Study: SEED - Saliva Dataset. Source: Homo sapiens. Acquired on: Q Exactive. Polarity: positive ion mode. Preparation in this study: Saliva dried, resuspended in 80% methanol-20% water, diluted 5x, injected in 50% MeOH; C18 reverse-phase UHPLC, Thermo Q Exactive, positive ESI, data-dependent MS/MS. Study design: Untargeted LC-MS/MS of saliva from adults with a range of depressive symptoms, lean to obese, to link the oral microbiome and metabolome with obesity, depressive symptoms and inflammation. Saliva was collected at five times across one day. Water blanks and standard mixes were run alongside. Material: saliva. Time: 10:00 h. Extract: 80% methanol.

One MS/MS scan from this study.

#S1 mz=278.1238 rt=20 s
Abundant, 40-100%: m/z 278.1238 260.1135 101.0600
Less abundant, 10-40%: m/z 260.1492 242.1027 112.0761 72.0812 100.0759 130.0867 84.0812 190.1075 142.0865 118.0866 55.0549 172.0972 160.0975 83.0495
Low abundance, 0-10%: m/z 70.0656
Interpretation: Ion C11H20NO7+, likely [M+H]+ of C11H19NO7; structure open. (p = 0.78).
Annotated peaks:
278.1238 = precursor
260.1135 = C11H18NO6+ (H2O lost)
242.1027 = C11H16NO5+ (2 H2O lost)
190.1075 = C8H16NO4+ (C3H4O3 lost)
172.0972 = C8H14NO3+ (C3H6O4 lost)
160.0975 = C7H14NO3+ (C4H6O4 lost)
142.0865 = C7H12NO2+ (C4H8O5 lost)
130.0867 = C6H12NO2+ (C5H8O5 lost)
118.0866 = C5H12NO2+ (C6H8O5 lost)
112.0761 = C6H10NO+ (C5H10O6 lost)
101.0600 = C5H9O2+ (C6H11NO5 lost)
100.0759 = C5H10NO+ (C6H10O6 lost)
84.0812 = C5H10N+ (C6H10O7 lost)
83.0495 = C5H7O+ (C6H13NO6 lost)
72.0812 = C4H10N+
70.0656 = C4H8N+
55.0549 = C4H7+
